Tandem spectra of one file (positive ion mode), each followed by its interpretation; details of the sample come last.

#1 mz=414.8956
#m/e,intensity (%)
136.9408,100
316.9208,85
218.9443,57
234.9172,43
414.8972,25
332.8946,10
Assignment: Reads as inorganic or metal-containing ion. Elutes at 28 s.

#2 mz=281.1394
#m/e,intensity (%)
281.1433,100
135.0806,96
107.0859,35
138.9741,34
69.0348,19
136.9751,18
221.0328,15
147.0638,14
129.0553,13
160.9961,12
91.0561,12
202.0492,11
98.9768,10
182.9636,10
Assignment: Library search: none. No formula scored well. Low-mass fragments fit 129.0553 C6H9O3+, 107.0859 C8H11+. Elutes at 31 s.

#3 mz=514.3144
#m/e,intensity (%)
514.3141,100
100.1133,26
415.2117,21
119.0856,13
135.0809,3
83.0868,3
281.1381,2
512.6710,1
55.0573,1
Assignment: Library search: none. Tentative formulas, best first: C30H44NO6+ (score 0.62, explains 90%). Under C30H44NO6+: main product ions: 415.2117 C24H31O6+, 281.1381 C15H21O5+, 135.0809 C9H11O+, 119.0856 C9H11+, 100.1133 C6H14N+, 83.0868 C6H11+. Elutes at 34 s.

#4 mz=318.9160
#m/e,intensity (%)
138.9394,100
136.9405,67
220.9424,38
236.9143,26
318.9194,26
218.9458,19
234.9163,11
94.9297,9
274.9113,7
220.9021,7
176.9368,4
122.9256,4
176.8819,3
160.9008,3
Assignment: Reads as inorganic or metal-containing ion. Elutes at 28 s.

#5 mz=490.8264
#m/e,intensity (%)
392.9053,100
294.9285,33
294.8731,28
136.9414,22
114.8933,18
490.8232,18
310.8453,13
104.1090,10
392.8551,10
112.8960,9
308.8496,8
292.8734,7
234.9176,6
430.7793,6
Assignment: Reads as inorganic or metal-containing ion. Elutes at 28 s.

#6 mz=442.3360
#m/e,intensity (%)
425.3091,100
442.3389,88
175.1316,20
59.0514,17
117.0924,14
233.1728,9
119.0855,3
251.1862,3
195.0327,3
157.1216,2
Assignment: Likely PPG (7), CC(O)COC(C)COC(C)COC(C)COC(C)COC(C)COC(C)CO or a close isomer (C21H44O8, [M+NH4]+). Likely class: Organooxygen compounds. Elutes at 34 s.
Peaks:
- 442.3389 = C21H48NO8+ precursor
- 425.3091 = C21H45O8+ loss of NH3
Structure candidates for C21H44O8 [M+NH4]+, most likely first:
- PPG (7), CC(O)COC(C)COC(C)COC(C)COC(C)COC(C)COC(C)CO, p=41%
- CC(O)COCC(C)OCC(C)OCC(C)OCC(C)OCC(C)OCC(C)O, p=7%
- OCCCOCCCOCCCOCCCOCCCOCCCOCCCO, p=6%
- not listed, p=46%

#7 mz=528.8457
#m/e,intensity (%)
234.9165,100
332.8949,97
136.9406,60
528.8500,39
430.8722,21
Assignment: Reads as inorganic or metal-containing ion. Elutes at 29 s.

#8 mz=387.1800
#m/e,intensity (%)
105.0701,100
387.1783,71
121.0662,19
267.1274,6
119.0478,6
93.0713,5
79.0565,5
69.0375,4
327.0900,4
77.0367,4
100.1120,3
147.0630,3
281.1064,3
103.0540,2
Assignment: [M+H]+ of C22H26O6; best candidate, uncertain: Cc1ccc(C2OC3COC(c4ccc(C)cc4)OC3C(C(O)CO)O2)cc1. A better scan would help confirm this. Elutes at 36 s.
Peaks:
- 387.1783 = C22H27O6+ precursor
- 105.0701 = C8H9+
Structure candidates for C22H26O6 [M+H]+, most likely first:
- Cc1ccc(C2OC3COC(c4ccc(C)cc4)OC3C(C(O)CO)O2)cc1, p=54%
- Cc1ccccc1C1OC2COC(c3ccccc3C)OC2C(C(O)CO)O1, p=3%
- not listed, p=43%

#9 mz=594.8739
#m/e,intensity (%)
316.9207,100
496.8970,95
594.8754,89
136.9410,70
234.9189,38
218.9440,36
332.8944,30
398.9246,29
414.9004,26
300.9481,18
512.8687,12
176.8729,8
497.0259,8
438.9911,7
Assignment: Reads as inorganic or metal-containing ion. Elutes at 30 s.

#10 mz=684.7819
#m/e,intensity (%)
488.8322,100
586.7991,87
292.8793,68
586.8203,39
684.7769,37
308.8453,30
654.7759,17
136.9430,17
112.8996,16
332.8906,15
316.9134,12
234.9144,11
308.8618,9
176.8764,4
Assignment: Reads as inorganic or metal-containing ion. A better scan would help confirm this. Elutes at 30 s.

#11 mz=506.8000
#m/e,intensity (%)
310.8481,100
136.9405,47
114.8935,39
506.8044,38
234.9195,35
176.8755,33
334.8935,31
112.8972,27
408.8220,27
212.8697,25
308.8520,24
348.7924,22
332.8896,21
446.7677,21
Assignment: Reads as inorganic or metal-containing ion. Elutes at 29 s.

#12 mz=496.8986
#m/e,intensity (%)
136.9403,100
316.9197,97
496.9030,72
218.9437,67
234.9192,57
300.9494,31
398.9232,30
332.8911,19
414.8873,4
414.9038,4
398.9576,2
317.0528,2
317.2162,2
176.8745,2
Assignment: Reads as inorganic or metal-containing ion. Elutes at 29 s.

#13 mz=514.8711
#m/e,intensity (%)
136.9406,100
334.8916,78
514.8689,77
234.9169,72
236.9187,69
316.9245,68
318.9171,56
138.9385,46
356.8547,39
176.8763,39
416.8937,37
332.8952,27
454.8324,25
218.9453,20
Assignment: Reads as inorganic or metal-containing ion. Elutes at 29 s.

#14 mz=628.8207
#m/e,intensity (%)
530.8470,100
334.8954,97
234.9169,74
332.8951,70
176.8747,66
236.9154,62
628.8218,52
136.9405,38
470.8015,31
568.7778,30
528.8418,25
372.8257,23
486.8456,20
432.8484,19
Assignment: Reads as inorganic or metal-containing ion. A better scan would help confirm this. Elutes at 30 s.

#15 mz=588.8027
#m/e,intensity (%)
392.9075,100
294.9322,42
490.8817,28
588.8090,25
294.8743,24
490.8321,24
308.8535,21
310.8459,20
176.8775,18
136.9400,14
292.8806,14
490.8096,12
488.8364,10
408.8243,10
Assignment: Reads as inorganic or metal-containing ion. A better scan would help confirm this. Elutes at 29 s.

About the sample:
Source: Mus musculus
This injection: material: sciatic nerve; treatment: high-fat diet (54% kcal lard); method: QTOF positive mode; genotype: db/+ heterozygote; strain: BKS (C57BLKS/J); time: 36 weeks of age
Project: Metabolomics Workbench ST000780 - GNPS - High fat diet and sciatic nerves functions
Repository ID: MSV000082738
